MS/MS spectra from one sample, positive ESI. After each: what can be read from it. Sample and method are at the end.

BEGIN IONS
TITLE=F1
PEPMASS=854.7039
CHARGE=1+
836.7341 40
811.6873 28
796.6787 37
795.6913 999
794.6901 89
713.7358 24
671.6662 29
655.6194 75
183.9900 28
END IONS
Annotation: Tentative composition C50H96NO9+. Another ion of the same compound would help confirm this. (p = 0.50). Retention time: 62.8 min.
Peaks:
- 655.6194: C41H83O5+

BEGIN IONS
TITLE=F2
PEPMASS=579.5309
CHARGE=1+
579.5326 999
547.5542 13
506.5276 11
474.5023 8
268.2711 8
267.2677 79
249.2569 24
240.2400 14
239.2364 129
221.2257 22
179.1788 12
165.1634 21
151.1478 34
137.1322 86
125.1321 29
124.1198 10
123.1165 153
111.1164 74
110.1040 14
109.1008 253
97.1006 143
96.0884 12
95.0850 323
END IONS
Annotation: Tentative composition C37H71O4+. Retention time: 63.4 min.
Peaks:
- 579.5326: C37H71O4+ (precursor)
- 267.2677: C18H35O+
- 249.2569: C18H33+
- 239.2364: C16H31O+
- 221.2257: C16H29+
- 165.1634: C12H21+
- 151.1478: C11H19+
- 137.1322: C10H17+
- 125.1321: C9H17+
- 123.1165: C9H15+
- 111.1164: C8H15+
- 109.1008: C8H13+
- 97.1006: C7H13+
- 95.0850: C7H11+

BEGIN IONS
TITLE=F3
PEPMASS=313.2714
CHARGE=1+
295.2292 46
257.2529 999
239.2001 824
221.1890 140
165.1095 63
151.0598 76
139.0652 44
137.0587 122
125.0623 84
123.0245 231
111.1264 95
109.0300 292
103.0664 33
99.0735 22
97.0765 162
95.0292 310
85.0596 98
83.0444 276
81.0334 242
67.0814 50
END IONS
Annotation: Tentative composition C19H37O3+. A better scan would help confirm this. Some main peaks are unassigned, so the spectrum may be mixed. Retention time: 63.5 min.

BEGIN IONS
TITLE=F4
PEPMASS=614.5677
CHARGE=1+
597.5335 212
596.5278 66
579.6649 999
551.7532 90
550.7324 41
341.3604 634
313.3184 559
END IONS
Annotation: Tentative composition C37H76NO5+. A better scan would help confirm this. Some main peaks are unassigned, so the spectrum may be mixed. Retention time: 63.4 min.

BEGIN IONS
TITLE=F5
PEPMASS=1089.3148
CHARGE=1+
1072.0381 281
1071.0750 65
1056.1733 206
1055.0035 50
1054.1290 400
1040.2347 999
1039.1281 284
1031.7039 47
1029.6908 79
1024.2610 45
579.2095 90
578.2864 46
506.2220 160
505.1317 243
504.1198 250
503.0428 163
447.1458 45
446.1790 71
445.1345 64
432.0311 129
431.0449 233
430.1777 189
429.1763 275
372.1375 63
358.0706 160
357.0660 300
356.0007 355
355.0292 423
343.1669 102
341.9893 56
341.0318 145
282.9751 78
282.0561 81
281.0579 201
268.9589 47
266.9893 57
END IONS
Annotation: Tentative composition C54H57O24+. (p = 0.55). Retention time: 62.6 min.
Peaks:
- 506.2220: C37H30O2+•
- 505.1317: C24H25O12+
- 504.1198: C31H20O7+•
- 503.0428: C22H15O14+
- 445.1345: C19H25O12+
- 432.0311: C19H12O12+•
- 431.0449: C16H15O14+
- 430.1777: C27H26O5+•
- 429.1763: C20H29O10+
- 357.0660: C11H17O13+
- 356.0007: C13H8O12+•
- 355.0292: C14H11O11+
- 343.1669: C24H23O2+

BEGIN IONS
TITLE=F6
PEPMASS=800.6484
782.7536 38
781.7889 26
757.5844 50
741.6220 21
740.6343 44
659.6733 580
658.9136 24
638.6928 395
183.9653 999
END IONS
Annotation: Tentative composition C46H91NO7P+. A better scan would help confirm this. Retention time: 63.2 min.

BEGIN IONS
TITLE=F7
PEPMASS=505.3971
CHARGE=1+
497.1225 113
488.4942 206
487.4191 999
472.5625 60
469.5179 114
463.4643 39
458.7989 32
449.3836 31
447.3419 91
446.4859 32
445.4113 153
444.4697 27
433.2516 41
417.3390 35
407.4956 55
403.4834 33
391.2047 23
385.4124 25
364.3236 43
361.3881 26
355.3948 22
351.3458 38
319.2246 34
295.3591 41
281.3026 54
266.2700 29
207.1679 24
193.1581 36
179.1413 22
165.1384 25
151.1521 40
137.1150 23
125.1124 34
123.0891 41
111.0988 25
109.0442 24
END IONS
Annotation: Tentative composition C30H53N2O4+. A better scan would help confirm this. Retention time: 63.3 min.

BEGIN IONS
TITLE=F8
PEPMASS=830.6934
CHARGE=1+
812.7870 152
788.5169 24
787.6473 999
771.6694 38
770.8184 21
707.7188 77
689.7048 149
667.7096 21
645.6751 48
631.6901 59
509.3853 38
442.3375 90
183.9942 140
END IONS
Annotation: Composition C48H97NO7P+; not identified further. A better scan would help confirm this. Retention time: 62.9 min.

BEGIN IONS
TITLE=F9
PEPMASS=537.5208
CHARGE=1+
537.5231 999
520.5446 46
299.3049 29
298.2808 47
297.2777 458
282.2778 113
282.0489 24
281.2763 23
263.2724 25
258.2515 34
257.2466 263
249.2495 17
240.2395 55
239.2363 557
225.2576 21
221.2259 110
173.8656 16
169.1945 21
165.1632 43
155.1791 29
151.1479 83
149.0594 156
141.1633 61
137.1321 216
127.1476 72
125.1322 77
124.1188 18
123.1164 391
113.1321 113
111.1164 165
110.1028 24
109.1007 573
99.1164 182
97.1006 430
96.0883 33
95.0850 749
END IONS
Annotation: Tentative composition C35H69O3+. Another ion of the same compound would help confirm this. (p = 0.77). Retention time: 63.4 min.
Peaks:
- 537.5231: C35H69O3+ (precursor)
- 297.2777: C19H37O2+
- 257.2466: C16H33O2+
- 239.2363: C16H31O+
- 221.2259: C16H29+
- 165.1632: C12H21+
- 151.1479: C11H19+
- 141.1633: C10H21+
- 137.1321: C10H17+
- 127.1476: C9H19+
- 125.1322: C9H17+
- 123.1164: C9H15+
- 113.1321: C8H17+
- 111.1164: C8H15+
- 109.1007: C8H13+
- 99.1164: C7H15+
- 97.1006: C7H13+
- 95.0850: C7H11+

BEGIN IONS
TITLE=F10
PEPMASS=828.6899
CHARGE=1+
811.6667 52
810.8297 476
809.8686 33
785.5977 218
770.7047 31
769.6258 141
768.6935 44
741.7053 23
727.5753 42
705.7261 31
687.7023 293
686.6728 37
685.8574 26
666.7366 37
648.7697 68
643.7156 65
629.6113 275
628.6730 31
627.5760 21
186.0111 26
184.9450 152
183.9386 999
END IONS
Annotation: Tentative composition C48H94NO9+. A better scan would help confirm this. Some main peaks are unassigned, so the spectrum may be mixed. Retention time: 62.8 min.

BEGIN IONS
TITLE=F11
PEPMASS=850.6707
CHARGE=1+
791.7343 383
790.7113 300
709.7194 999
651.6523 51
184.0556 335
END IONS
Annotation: Tentative composition C48H93NNaO9+. Another ion of the same compound would help confirm this. Retention time: 62.7 min.

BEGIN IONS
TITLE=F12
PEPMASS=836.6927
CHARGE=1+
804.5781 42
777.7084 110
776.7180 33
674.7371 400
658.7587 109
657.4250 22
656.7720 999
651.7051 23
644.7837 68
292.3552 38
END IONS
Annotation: Tentative composition C50H94NO8+. A better scan would help confirm this. Some main peaks are unassigned, so the spectrum may be mixed. Retention time: 62.7 min.

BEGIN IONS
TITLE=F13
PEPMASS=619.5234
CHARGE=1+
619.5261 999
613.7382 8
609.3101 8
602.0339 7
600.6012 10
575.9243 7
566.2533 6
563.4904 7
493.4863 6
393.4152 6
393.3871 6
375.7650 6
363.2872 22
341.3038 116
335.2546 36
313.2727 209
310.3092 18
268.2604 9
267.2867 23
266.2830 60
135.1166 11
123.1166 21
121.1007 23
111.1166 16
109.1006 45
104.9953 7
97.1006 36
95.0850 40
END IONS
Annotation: C37H72NaO5+; most likely C37H72O5 as [M+Na]+. No structure assigned. (p = 0.87). Retention time: 63.5 min.
Peaks:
- 619.5261: C37H72NaO5+ (precursor)
- 363.2872: C21H40NaO3+
- 341.3038: C21H41O3+
- 335.2546: C19H36NaO3+
- 313.2727: C19H37O3+
- 135.1166: C10H15+
- 123.1166: C9H15+
- 121.1007: C9H13+
- 111.1166: C8H15+
- 109.1006: C8H13+
- 97.1006: C7H13+
- 95.0850: C7H11+

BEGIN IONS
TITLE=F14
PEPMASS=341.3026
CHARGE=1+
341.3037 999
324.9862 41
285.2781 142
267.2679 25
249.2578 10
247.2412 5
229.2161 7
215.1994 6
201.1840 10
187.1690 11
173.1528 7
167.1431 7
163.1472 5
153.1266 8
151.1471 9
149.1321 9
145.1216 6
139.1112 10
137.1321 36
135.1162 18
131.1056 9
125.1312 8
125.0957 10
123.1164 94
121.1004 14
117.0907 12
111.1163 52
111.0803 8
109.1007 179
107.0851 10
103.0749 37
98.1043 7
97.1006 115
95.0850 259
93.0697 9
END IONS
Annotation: Tentatively the lipid MG 18:0 (C21H42O4, [M+H-H2O]+). (p = 0.56). Retention time: 63.5 min.
Peaks:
- 341.3037: C21H41O3+ (precursor)
- 285.2781: C18H37O2+
- 267.2679: C18H35O+
- 187.1690: C11H23O2+
- 137.1321: C10H17+
- 135.1162: C10H15+
- 123.1164: C9H15+
- 121.1004: C9H13+
- 117.0907: C6H13O2+
- 111.1163: C8H15+
- 109.1007: C8H13+
- 103.0749: C5H11O2+
- 97.1006: C7H13+
- 95.0850: C7H11+

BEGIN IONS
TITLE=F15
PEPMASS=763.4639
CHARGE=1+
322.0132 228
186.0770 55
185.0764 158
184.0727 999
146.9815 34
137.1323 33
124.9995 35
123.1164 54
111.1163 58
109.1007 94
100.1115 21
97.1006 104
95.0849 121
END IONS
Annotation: Fragments with one fitting formula: 123.1164 C9H15+, 111.1163 C8H15+, 109.1007 C8H13+, 97.1006 C7H13+, 95.0849 C7H11+. Retention time: 63.5 min.

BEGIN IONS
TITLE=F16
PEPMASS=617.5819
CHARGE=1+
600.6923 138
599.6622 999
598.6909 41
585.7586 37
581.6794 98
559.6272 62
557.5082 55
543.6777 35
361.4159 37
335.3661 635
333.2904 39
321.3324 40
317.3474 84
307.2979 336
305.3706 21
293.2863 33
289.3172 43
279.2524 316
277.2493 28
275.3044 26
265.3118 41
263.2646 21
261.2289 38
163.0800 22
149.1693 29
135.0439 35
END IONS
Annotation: Tentative composition C41H77O3+. A better scan would help confirm this. Retention time: 63.3 min.

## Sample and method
Organism or sample type: Homo sapiens
Acquired on: LTQ Orbitrap Velos
Sample: treatment: MERS-CoV delta35 mutant infection; material: Calu-3 2B4 cells; time: 0 hours; method: lipidomics, positive mode
Study: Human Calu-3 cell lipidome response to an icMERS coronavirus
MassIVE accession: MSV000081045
